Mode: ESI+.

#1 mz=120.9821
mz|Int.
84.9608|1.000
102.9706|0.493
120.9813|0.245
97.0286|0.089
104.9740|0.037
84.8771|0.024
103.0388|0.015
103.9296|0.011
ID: Neutral losses: H2O to 102.9706, 2 H2O to 84.9608. Retention 75 s.

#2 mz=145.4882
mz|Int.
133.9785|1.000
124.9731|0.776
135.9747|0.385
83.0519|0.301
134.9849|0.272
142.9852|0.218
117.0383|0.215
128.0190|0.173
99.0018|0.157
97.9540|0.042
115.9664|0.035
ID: Reads as inorganic or metal-containing ion. Retention 69 s.

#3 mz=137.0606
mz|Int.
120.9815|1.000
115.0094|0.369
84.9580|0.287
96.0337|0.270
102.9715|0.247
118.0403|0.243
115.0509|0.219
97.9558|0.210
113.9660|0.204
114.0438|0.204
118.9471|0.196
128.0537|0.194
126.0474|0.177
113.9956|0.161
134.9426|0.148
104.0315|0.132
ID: The ion is C8H9O2+. This scan alone may not settle the call. Some main peaks are unassigned, so the spectrum may be mixed. Retention 73 s.

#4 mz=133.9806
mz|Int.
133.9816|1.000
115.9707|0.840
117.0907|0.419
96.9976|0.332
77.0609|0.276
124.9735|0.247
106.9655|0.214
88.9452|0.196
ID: Reads as inorganic or metal-containing ion. This scan alone may not settle the call. Retention 74 s.

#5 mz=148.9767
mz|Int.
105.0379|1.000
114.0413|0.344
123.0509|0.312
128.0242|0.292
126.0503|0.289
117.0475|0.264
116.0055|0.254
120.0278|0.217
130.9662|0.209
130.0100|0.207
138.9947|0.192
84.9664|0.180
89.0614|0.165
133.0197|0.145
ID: Neutral losses: H2O to 130.9662. Retention 71 s.

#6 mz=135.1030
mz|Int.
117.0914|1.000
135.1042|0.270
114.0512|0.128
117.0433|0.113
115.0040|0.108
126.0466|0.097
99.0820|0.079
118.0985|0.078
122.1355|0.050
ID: Ion C6H15O3+, likely [M+H]+ of C6H14O3; structure open. Class: Organooxygen compounds. This scan alone may not settle the call. Retention 56 s.
Fragment ions: 99.0820 = C6H11O+ (loss of 2 H2O); 117.0914 = C6H13O2+ (loss of H2O)

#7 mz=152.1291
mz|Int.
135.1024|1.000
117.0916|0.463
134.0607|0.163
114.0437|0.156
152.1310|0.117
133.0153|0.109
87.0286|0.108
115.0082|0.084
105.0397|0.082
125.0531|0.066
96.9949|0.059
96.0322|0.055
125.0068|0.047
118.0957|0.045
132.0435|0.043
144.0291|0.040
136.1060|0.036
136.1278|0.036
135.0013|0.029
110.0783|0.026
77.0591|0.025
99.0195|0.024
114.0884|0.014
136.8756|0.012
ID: Ion C6H18NO3+, likely [M+NH4]+ of C6H14O3; structure open. This scan alone may not settle the call. Retention 54 s.
Fragment ions: 117.0916 = C6H13O2+ (loss of H2O + NH3); 135.1024 = C6H15O3+ (loss of NH3)
Ranked candidates for C6H14O3 [M+NH4]+: 1,1'-oxydi-2-propanol, CC(O)COCC(C)O: 0.12; 2-(2-Ethoxyethoxy)ethanol, CCOCCOCCO: 0.09; something else: 0.79

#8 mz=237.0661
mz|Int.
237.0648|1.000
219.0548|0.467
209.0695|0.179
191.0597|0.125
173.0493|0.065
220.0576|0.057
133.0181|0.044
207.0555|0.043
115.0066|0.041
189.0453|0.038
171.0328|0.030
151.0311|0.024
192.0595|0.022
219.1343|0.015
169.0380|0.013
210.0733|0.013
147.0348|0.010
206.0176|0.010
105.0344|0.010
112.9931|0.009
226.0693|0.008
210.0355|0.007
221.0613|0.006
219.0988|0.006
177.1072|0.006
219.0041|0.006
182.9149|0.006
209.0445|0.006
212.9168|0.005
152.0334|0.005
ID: Best ion formula, uncertain: C14H9N2O2+. This scan alone may not settle the call. Retention 51 s.
Fragment ions: 191.0597 = C13H7N2+ (loss of CH2O2); 207.0555 = C13H7N2O+ (loss of CH2O); 209.0695 = C13H9N2O+ (loss of CO); 237.0648 = C14H9N2O2+ precursor

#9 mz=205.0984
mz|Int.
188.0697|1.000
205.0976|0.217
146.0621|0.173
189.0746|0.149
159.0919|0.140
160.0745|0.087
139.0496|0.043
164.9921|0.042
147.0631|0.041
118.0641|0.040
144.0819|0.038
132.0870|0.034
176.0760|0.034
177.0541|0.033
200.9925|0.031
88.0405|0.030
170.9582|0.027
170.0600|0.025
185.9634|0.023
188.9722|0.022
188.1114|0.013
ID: Likely Tryptophan, NC(Cc1c[nH]c2ccccc12)C(=O)O (C11H12N2O2, [M+H]+). Class: Indoles and derivatives. Retention 66 s.
Fragment ions: 139.0496 = C6H7N2O2+ (loss of C5H6); 159.0919 = C10H11N2+ tryptophan immonium; 160.0745 = C10H10NO+ (loss of CH3NO); 188.0697 = C11H10NO2+ (loss of NH3); 205.0976 = C11H13N2O2+ precursor
Ranked candidates for C11H12N2O2 [M+H]+: Tryptophan, NC(Cc1c[nH]c2ccccc12)C(=O)O: 0.81; something else: 0.19

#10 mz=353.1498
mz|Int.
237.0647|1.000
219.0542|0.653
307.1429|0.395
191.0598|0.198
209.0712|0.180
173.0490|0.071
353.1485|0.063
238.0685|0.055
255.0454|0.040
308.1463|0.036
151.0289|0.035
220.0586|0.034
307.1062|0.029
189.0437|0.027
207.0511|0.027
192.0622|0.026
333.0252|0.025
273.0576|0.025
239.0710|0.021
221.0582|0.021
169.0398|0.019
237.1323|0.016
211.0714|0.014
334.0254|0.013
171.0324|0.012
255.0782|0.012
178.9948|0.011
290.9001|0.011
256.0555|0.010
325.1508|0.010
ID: Best ion formula, uncertain: C20H21N2O4+. This scan alone may not settle the call. Retention 48 s.
Fragment ions: 191.0598 = C13H7N2+; 209.0712 = C13H9N2O+; 237.0647 = C14H9N2O2+; 307.1429 = C19H19N2O2+ (loss of CH2O2); 353.1485 = C20H21N2O4+ precursor

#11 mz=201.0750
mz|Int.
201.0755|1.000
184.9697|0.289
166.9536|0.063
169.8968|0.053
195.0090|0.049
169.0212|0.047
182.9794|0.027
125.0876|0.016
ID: Reads as inorganic or metal-containing ion. Retention 69 s.

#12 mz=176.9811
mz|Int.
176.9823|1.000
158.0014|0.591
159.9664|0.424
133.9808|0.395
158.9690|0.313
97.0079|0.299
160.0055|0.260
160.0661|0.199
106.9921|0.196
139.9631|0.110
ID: Reads as inorganic or metal-containing ion. This scan alone may not settle the call. Retention 74 s.

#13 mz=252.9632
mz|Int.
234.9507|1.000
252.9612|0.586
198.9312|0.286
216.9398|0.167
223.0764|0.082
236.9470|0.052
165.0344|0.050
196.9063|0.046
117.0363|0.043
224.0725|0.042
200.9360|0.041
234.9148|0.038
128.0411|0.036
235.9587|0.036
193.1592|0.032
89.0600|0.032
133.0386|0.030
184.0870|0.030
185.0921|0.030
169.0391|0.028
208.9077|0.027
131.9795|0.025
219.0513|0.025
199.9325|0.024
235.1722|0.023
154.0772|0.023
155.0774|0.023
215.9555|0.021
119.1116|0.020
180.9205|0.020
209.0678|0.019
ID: Reads as inorganic or metal-containing ion. Retention 59 s.

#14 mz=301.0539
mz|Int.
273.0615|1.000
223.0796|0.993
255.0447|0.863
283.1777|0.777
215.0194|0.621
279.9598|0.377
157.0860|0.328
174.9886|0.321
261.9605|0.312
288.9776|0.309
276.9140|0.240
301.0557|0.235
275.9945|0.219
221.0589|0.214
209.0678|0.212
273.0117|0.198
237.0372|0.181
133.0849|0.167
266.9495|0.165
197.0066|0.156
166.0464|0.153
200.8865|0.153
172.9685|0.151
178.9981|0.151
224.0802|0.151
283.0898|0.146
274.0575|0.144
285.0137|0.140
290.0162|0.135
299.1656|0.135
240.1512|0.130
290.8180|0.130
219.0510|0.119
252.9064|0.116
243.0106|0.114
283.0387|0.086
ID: Neutral losses: CO to 273.0615, CH2O2 + H2O to 237.0372. Ranked ion formulas (unconfirmed): C10H13ClF3N2O3+, score 0.28. Retention 64 s.

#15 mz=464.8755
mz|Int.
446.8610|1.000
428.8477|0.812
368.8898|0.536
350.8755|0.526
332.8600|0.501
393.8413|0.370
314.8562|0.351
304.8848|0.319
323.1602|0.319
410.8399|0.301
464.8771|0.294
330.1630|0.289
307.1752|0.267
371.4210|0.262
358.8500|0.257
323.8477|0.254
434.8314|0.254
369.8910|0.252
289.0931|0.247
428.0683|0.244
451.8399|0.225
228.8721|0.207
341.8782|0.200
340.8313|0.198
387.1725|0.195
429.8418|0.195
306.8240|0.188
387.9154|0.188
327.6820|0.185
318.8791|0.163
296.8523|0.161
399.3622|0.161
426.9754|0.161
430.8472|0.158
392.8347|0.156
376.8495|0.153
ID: Neutral losses: H2O + NH3 to 429.8418. Retention 75 s.

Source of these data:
Organism: Homo sapiens
Mass spectrometer: maXis
Sample: clinical group: healthy; method: C18 reverse phase, ESI positive, maXis; extract: ethanol-water 1:1; material: facial skin swab
Data set: Shiseido skin samples
